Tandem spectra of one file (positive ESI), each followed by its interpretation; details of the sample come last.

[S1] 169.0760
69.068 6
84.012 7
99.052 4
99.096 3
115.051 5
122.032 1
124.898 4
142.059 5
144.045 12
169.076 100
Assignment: Composition C11H9N2+; not identified further. A better scan would help confirm this. Retention 1.1 min.

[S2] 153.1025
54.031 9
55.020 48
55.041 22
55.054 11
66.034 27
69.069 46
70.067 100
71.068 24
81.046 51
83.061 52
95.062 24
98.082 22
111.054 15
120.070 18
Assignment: C8H13N2O+; most likely C8H12N2O as [M+H]+. No structure assigned. A better scan would help confirm this. Retention 1.2 min.
Fragment ions: 55.054 = C4H7+ (loss of C4H6N2O) | 66.034 = C4H4N+ (loss of C4H9NO) | 69.069 = C5H9+ (loss of C3H4N2O) | 81.046 = C4H5N2+ (loss of C4H8O) | 83.061 = C4H7N2+ (loss of C4H6O) | 95.062 = C5H7N2+ (loss of C3H6O) | 111.054 = C5H7N2O+ (loss of C3H6)
Ranked candidates for C8H12N2O [M+H]+: 0.12 3-(2-methylpropyl)-1H-pyrazin-2-one, CC(C)Cc1ncc[nH]c1=O | 0.88 not listed

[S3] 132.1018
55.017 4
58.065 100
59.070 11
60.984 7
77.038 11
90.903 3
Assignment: C6H14NO2+; most likely C6H13NO2 as [M+H]+. No structure assigned. A better scan would help confirm this. Retention 0.8 min.
Fragment ions: 58.065 = C3H8N+ (loss of C3H6O2)

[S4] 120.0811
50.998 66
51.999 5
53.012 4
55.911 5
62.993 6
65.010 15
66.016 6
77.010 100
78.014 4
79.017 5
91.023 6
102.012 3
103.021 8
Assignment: Ion formula probably C8H10N+. A better scan would help confirm this. Some main peaks are unassigned, so the spectrum may be mixed. Retention 1.2 min.

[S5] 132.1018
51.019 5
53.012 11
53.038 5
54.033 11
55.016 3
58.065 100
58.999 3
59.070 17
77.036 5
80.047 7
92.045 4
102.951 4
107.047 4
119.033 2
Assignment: C6H14NO2+; most likely C6H13NO2 as [M+H]+. No structure assigned. Retention 1.0 min.
Fragment ions: 53.038 = C4H5+ (loss of C2H9NO2) | 54.033 = C3H4N+ (loss of C3H10O2) | 58.065 = C3H8N+ (loss of C3H6O2)

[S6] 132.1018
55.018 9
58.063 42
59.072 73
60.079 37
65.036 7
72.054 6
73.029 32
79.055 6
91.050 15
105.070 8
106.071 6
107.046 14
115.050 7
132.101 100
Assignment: Composition C6H14NO2+; not identified further. A better scan would help confirm this. Retention 1.1 min.
Fragment ions: 55.018 = C3H3O+ (loss of C3H11NO) | 60.079 = C3H10N+ (loss of C3H4O2) | 73.029 = C3H5O2+ (loss of C3H9N) | 79.055 = C6H7+ (loss of 2 H2O + NH3) | 132.101 = precursor
Ranked candidates: 0.08 (2-hydroxy-3-oxopropyl)-trimethylazanium, C[N+](C)(C)CC(O)C=O as [M]+ | 0.07 Beta-alanine betaine, C[N+](C)(C)CCC(=O)[O-] as [M+H]+ | 0.85 not listed

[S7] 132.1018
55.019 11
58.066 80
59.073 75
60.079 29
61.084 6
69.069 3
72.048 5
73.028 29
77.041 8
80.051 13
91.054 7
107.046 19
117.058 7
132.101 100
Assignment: Composition C6H14NO2+; not identified further. A better scan would help confirm this. Retention 1.0 min.
Fragment ions: 58.066 = C3H8N+ (loss of C3H6O2) | 69.069 = C5H9+ (loss of CH5NO2) | 73.028 = C3H5O2+ (loss of C3H9N) | 132.101 = precursor
Ranked candidates: 0.30 Beta-alanine betaine, C[N+](C)(C)CCC(=O)[O-] as [M+H]+ | 0.03 (2-hydroxy-3-oxopropyl)-trimethylazanium, C[N+](C)(C)CC(O)C=O as [M]+ | 0.67 not listed

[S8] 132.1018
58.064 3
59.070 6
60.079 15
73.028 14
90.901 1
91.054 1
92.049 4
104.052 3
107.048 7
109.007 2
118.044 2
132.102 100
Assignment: Composition C6H14NO2+; not identified further. A better scan would help confirm this. Retention 1.0 min.

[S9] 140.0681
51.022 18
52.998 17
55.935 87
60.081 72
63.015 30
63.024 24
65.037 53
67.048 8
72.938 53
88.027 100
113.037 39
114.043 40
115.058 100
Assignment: Ion formula probably C5H11NNaO2+. A better scan would help confirm this. Some main peaks are unassigned, so the spectrum may be mixed. Retention 1.1 min.

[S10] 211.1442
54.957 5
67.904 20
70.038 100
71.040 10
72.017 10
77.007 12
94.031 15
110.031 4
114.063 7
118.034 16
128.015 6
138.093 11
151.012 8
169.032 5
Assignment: Ion formula probably C11H19N2O2+. A better scan would help confirm this. Some main peaks are unassigned, so the spectrum may be mixed. Retention 1.2 min.

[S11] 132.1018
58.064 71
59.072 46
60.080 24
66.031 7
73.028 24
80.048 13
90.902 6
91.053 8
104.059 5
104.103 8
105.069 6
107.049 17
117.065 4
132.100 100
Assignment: Composition C6H14NO2+; not identified further. A better scan would help confirm this. Retention 0.9 min.
Fragment ions: 58.064 = C3H8N+ (loss of C3H6O2) | 60.080 = C3H10N+ (loss of C3H4O2) | 73.028 = C3H5O2+ (loss of C3H9N) | 80.048 = C5H6N+ (loss of CH8O2) | 132.100 = precursor
Ranked candidates: 0.16 (2-hydroxy-3-oxopropyl)-trimethylazanium, C[N+](C)(C)CC(O)C=O as [M]+ | 0.07 Beta-alanine betaine, C[N+](C)(C)CCC(=O)[O-] as [M+H]+ | 0.77 not listed

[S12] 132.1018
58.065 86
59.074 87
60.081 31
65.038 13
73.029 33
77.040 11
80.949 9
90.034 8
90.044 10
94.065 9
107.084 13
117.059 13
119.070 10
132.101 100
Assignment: C6H14NO2+; most likely C6H13NO2 as [M+H]+. No structure assigned. Retention 1.0 min.
Fragment ions: 58.065 = C3H8N+ (loss of C3H6O2) | 60.081 = C3H10N+ (loss of C3H4O2) | 65.038 = C5H5+ (loss of CH9NO2) | 73.029 = C3H5O2+ (loss of C3H9N) | 132.101 = precursor
Ranked candidates for C6H13NO2 [M+H]+: 0.53 Beta-alanine betaine, C[N+](C)(C)CCC(=O)[O-] | 0.47 not listed

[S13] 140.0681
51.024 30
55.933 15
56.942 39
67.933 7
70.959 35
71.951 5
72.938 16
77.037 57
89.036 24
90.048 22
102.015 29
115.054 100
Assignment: Ion formula probably C5H11NNaO2+. A better scan would help confirm this. Some main peaks are unassigned, so the spectrum may be mixed. Retention 0.9 min.

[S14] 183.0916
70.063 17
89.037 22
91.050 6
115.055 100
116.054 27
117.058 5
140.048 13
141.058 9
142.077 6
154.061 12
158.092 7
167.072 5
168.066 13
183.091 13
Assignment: [M+H]+ of C12H10N2, probably Harman, Cc1nccc2c1[nH]c1ccccc12. Likely class: Harmala alkaloids. Retention 1.1 min.
Fragment ions: 89.037 = C7H5+ (loss of C5H6N2) | 115.055 = C9H7+ (loss of C3H4N2) | 140.048 = C10H6N+ (loss of C2H5N) | 183.091 = precursor
Ranked candidates for C12H10N2 [M+H]+: 0.78 Harman, Cc1nccc2c1[nH]c1ccccc12 | 0.22 not listed

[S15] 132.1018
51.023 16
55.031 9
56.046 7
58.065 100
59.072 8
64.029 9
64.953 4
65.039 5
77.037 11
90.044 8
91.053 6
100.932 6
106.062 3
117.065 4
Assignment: C6H14NO2+; most likely C6H13NO2 as [M+H]+. No structure assigned. A better scan would help confirm this. Retention 1.1 min.
Fragment ions: 51.023 = C4H3+ (loss of C2H11NO2) | 58.065 = C3H8N+ (loss of C3H6O2) | 65.039 = C5H5+ (loss of CH9NO2)

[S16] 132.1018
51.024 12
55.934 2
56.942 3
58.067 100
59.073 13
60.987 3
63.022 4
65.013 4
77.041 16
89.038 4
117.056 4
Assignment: Composition C6H14NO2+; not identified further. A better scan would help confirm this. Some main peaks are unassigned, so the spectrum may be mixed. Retention 0.9 min.

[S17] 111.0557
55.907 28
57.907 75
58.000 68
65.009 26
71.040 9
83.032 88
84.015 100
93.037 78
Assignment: Composition C5H7N2O+; not identified further. A better scan would help confirm this. Retention 1.2 min.

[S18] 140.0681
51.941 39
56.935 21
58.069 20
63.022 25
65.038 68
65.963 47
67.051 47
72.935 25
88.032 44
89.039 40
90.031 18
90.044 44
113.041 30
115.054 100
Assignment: Ion formula probably C5H11NNaO2+. A better scan would help confirm this. Some main peaks are unassigned, so the spectrum may be mixed. Retention 1.1 min.

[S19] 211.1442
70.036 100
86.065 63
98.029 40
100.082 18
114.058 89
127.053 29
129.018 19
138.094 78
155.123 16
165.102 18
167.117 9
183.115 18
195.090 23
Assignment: Ion formula probably C11H19N2O2+. Retention 1.2 min.

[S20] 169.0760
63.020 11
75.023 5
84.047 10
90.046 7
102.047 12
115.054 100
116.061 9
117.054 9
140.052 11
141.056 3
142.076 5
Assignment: Tentatively Norharman, c1ccc2c(c1)[nH]c1cnccc12 (C11H8N2, [M+H]+). Likely class: Indoles and derivatives. Retention 1.1 min.
Fragment ions: 115.054 = C9H7+ (loss of C2H2N2)
Ranked candidates for C11H8N2 [M+H]+: 0.56 Norharman, c1ccc2c(c1)[nH]c1cnccc12 | 0.05 5-Carboline, c1ccc2c(c1)[nH]c1ccncc12 | 0.39 not listed

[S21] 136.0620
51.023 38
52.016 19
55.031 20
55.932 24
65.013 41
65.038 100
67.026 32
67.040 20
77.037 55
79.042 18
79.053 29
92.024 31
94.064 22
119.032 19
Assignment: Composition C5H6N5+; not identified further. A better scan would help confirm this. Retention 1.1 min.

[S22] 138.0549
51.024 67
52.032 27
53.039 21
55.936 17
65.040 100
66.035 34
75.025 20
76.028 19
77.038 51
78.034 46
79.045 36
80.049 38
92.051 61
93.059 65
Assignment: Tentatively Trigonelline, C[n+]1cccc(C(=O)[O-])c1 (C7H8NO2, [M]+). Likely class: Pyridines and derivatives. A better scan would help confirm this. Retention 0.9 min.
Fragment ions: 51.024 = C4H3+ (loss of C3H5NO2) | 53.039 = C4H5+ (loss of C3H3NO2) | 65.040 = C5H5+ (loss of C2H3NO2) | 66.035 = C4H4N+ (loss of C3H4O2) | 77.038 = C6H5+ (loss of CH3NO2) | 78.034 = C5H4N+ (loss of C2H4O2) | 80.049 = C5H6N+ (loss of C2H2O2)
Ranked candidates: 0.54 Trigonelline, C[n+]1cccc(C(=O)[O-])c1 as [M]+ | 0.07 Homarine, C[n+]1ccccc1C(=O)[O-] as [M+H]+ | 0.39 not listed

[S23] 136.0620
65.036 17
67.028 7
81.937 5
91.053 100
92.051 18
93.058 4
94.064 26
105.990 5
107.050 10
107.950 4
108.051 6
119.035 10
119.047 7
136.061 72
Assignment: Composition C5H6N5+; not identified further. A better scan would help confirm this. Some main peaks are unassigned, so the spectrum may be mixed. Retention 1.1 min.

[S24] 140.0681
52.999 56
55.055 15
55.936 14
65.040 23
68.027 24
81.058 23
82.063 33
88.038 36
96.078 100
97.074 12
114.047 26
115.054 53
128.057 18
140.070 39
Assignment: C5H11NNaO2+; most likely C5H11NO2 as [M+Na]+. No structure assigned. A better scan would help confirm this. Retention 1.2 min.
Fragment ions: 52.999 = CH2NaO+ (loss of C4H9NO) | 55.055 = C4H7+ (loss of CH4NNaO2) | 65.040 = C5H5+ (loss of H6NNaO2) | 82.063 = C3H9NNa+ (loss of C2H2O2) | 88.038 = C3H6NO2+ (loss of C2H5Na) | 96.078 = C4H11NNa+ (loss of CO2)

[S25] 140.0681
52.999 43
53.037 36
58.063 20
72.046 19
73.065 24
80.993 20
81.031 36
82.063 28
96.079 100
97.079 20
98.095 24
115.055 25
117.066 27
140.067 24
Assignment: Ion formula probably C5H11NNaO2+. A better scan would help confirm this. Retention 0.8 min.
Fragment ions: 52.999 = CH2NaO+ (loss of C4H9NO) | 72.046 = C3H6NO+ (loss of C2H5NaO) | 73.065 = C4H9O+ (loss of CH2NNaO) | 80.993 = C2H2NaO2+ (loss of C3H9N) | 81.031 = C3H6NaO+ (loss of C2H5NO) | 82.063 = C3H9NNa+ (loss of C2H2O2) | 96.079 = C4H11NNa+ (loss of CO2) | 140.067 = precursor

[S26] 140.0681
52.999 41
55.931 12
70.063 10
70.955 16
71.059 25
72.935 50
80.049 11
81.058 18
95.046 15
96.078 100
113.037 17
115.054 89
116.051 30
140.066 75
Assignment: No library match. No confident formula. Precursor loses CO2 to 96.078, CH3NO to 95.046. Low-mass fragments fit 71.059 C3H7N2+. Retention 1.1 min.

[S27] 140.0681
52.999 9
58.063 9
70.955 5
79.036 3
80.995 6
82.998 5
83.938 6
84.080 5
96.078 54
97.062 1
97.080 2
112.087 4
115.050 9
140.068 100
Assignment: C5H11NNaO2+; most likely C5H11NO2 as [M+Na]+. No structure assigned. Retention 1.2 min.
Fragment ions: 52.999 = CH2NaO+ (loss of C4H9NO) | 80.995 = C2H2NaO2+ (loss of C3H9N) | 96.078 = C4H11NNa+ (loss of CO2) | 140.068 = precursor

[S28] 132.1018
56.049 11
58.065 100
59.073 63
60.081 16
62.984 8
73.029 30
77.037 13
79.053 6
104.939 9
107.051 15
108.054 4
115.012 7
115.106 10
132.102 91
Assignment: C6H14NO2+; most likely C6H13NO2 as [M+H]+. No structure assigned. Retention 0.7 min.
Fragment ions: 56.049 = C3H6N+ (loss of C3H8O2) | 58.065 = C3H8N+ (loss of C3H6O2) | 60.081 = C3H10N+ (loss of C3H4O2) | 73.029 = C3H5O2+ (loss of C3H9N) | 79.053 = C6H7+ (loss of 2 H2O + NH3) | 132.102 = precursor
Ranked candidates for C6H13NO2 [M+H]+: 0.55 Beta-alanine betaine, C[N+](C)(C)CCC(=O)[O-] | 0.45 not listed

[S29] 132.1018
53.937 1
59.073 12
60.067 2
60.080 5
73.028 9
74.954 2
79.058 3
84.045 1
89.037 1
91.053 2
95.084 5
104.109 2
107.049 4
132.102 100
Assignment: C6H14NO2+; most likely C6H13NO2 as [M+H]+. No structure assigned. Retention 1.0 min.
Fragment ions: 60.080 = C3H10N+ (loss of C3H4O2) | 73.028 = C3H5O2+ (loss of C3H9N) | 84.045 = C4H6NO+ (loss of C2H8O) | 132.102 = precursor

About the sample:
Species: Antarctic bacteria
Instrument: Agilent QTOF
Medium: SCA
Treatment: untreated control
Dataset: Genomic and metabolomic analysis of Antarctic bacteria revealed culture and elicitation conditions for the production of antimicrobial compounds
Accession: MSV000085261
